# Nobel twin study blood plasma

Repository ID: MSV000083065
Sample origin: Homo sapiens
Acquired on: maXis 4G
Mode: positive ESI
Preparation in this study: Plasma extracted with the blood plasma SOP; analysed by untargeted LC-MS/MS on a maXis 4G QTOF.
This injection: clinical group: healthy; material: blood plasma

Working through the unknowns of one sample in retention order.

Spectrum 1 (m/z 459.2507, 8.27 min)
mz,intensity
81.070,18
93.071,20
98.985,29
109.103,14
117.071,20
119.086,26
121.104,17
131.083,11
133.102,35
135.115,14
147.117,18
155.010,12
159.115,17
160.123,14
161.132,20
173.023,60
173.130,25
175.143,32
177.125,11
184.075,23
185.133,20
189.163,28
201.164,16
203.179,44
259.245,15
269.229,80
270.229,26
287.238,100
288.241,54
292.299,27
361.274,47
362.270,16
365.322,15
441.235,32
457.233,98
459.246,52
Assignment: Precursor loses H3PO4 to 361.274. Small ions: 147.117 C11H15+, 133.102 C10H13+, 119.086 C9H11+, 93.071 C7H9+, 81.070 C6H9+.

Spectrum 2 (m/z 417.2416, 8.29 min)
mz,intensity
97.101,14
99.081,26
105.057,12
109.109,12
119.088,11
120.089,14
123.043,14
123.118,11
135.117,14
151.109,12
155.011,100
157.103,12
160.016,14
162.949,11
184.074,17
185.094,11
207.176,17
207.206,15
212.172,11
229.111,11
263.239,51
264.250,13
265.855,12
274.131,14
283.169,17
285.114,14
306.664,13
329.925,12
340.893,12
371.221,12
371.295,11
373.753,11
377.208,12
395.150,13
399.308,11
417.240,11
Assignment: Ion formula probably C21H38O6P+. A better scan would help confirm this.

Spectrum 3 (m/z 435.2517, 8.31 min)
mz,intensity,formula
81.070,14,C6H9+
83.086,5,C6H11+
95.084,11,
96.089,8,
98.984,18,H4O4P+
107.085,11,C8H11+
109.101,23,C8H13+
119.086,32,C9H11+
120.090,5,
123.114,7,
129.072,5,
136.118,6,
137.134,7,
149.136,8,
155.011,60,C3H8O5P+
155.107,5,C9H15O2+
167.140,6,
173.023,33,
175.151,10,
184.075,14,
203.115,5,
223.165,5,
245.228,21,C18H29+
257.154,6,
260.137,6,
263.238,75,C18H31O+
264.240,18,
311.984,5,
337.274,100,C21H37O3+
338.278,28,
373.312,5,
386.268,5,
417.242,23,C21H38O6P+
419.305,8,
426.767,6,
433.284,14,
Assignment: A weak lead: LPA 18:2, C21H39O7P, [M+H]+.

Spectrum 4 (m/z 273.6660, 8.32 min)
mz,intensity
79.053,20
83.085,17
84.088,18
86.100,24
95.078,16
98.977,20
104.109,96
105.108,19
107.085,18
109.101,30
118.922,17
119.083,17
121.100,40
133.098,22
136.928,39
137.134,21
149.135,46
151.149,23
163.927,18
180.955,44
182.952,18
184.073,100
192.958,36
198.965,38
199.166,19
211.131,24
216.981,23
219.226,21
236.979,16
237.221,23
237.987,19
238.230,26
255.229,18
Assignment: Reads as inorganic or metal-containing ion. A better scan would help confirm this.

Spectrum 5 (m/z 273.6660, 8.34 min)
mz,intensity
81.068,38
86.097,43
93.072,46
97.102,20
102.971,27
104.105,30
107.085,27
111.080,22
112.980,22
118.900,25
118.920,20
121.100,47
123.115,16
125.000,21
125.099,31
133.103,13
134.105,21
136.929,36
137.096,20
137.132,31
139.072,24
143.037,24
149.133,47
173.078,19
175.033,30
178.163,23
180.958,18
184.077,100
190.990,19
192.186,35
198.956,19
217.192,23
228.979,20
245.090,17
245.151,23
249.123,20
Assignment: Reads as inorganic or metal-containing ion. A better scan would help confirm this.

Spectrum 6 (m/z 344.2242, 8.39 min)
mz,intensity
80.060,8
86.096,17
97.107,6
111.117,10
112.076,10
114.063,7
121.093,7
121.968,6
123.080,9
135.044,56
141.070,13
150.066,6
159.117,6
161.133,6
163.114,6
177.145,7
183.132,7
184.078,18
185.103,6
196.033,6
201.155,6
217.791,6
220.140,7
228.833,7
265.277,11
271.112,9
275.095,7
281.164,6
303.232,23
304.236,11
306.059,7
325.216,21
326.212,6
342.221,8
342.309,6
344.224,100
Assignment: Ion formula probably C21H30NO3+. A better scan would help confirm this.

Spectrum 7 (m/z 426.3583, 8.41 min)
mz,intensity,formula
85.029,29,C4H5O2+
123.117,1,
144.100,2,
265.252,2,
367.283,3,
368.291,1,
407.269,1,
426.358,100,precursor
Assignment: The ion is C25H48NO4+. Likely class: Fatty Acyls. A better scan would help confirm this.

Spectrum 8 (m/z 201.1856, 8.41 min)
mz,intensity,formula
75.044,3,C3H7O2+
81.070,5,C6H9+
83.052,3,
83.084,15,
85.064,4,C5H9O+
85.102,3,C6H13+
87.045,6,C4H7O2+
89.060,44,
95.083,5,
97.058,3,
97.105,6,
97.989,6,
101.057,7,
102.895,3,
103.076,29,C5H11O2+
109.099,7,
117.090,6,
119.107,3,C6H15O2+
121.080,3,
125.100,7,
128.040,3,
129.091,3,C7H13O2+
131.102,6,
135.039,3,
135.078,4,
135.090,5,
145.926,4,
153.127,5,C10H17O+
156.000,3,
163.149,9,
181.091,3,
181.164,4,
182.958,3,
185.129,4,
188.111,3,
201.186,100,precursor
Assignment: The ion is C12H25O2+. A better scan would help confirm this.

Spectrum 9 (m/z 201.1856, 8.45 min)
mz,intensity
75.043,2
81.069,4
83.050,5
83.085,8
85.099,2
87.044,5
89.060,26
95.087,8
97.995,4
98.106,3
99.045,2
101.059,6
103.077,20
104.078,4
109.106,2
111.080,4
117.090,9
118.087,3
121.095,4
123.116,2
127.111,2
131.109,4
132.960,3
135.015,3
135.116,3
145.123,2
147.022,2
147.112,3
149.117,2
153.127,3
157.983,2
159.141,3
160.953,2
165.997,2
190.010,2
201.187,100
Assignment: The ion is C12H25O2+. A better scan would help confirm this.

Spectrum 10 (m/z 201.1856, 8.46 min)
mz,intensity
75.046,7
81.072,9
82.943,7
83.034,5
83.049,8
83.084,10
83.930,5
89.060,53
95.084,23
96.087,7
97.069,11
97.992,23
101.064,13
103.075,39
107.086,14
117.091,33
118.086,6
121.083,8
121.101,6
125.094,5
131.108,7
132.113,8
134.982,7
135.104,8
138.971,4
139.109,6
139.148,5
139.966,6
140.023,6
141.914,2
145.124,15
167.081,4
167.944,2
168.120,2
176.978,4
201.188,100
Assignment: Precursor loses C4H8 to 145.124. Small ions: 139.148 C10H19+, 117.091 C6H13O2+, 89.060 C4H9O2+.

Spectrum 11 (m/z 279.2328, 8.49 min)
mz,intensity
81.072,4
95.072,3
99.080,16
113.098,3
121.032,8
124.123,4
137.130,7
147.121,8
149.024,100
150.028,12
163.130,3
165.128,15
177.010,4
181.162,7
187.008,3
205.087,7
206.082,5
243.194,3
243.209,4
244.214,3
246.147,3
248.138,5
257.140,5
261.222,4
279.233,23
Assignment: Ion formula probably C18H31O2+. Much of the strong signal is not assigned to this ion.

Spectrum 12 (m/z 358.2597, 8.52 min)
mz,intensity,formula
84.043,7,
97.063,4,
100.039,14,C4H6NO2+
102.056,34,C4H8NO2+
119.085,4,C9H11+
123.121,6,
154.050,9,C7H8NO3+
156.105,4,
158.118,19,C8H16NO2+
172.061,100,C7H10NO4+
173.065,10,
183.895,3,
191.075,5,
208.963,4,
213.109,5,
214.185,11,
218.140,19,C10H20NO4+
222.041,4,
228.123,87,C11H18NO4+
229.130,12,
246.134,27,C11H20NO5+
264.277,3,
275.106,5,
279.234,8,
284.188,35,
285.189,4,
287.099,3,
300.140,4,
305.256,9,
310.315,4,
330.259,10,
330.290,4,
331.268,12,
342.860,4,
356.265,7,
358.259,11,precursor
Assignment: C19H36NO5+; most likely C19H35NO5 as [M+H]+. No structure assigned. Likely class: Carboxylic acids and derivatives.

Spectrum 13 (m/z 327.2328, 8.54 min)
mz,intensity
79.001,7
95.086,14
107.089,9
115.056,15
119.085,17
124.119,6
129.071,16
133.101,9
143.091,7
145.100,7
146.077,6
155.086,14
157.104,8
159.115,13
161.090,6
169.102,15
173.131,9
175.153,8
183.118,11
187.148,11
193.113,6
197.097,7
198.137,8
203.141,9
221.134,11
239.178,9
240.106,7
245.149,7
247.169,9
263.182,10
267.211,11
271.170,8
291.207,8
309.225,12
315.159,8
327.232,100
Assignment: Ion formula probably C22H31O2+.

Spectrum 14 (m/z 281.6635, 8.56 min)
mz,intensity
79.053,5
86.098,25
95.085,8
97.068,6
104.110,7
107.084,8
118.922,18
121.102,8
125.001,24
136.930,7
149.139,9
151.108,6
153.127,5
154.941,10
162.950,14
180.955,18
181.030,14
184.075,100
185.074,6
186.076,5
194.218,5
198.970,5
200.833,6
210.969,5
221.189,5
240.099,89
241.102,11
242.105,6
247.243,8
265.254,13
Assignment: No confident match or formula.

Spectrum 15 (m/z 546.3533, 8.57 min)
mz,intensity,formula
85.100,2,
86.097,8,C5H12N+
95.086,2,C7H11+
97.100,1,
104.107,6,C5H14NO+
125.001,2,
146.982,33,C2H5NaO4P+
147.986,2,
162.947,2,
164.994,1,C2H7NaO5P+
181.025,1,
184.074,3,
240.101,4,
285.282,1,
341.305,30,C21H41O3+
342.309,7,
487.281,28,C23H45NaO7P+
488.283,6,
489.285,1,
513.804,1,
543.345,14,
543.846,11,
544.351,4,
546.354,100,
Assignment: Likely the lipid LPC 18:0 (C26H54NO7P, [M+Na]+).

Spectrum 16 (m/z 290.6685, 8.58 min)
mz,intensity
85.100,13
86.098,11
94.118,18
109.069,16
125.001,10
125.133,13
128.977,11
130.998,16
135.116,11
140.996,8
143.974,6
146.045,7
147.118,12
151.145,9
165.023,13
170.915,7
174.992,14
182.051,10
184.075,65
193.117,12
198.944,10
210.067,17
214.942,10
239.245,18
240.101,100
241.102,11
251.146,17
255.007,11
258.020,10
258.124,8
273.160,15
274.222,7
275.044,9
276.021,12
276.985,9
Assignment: Unassigned.
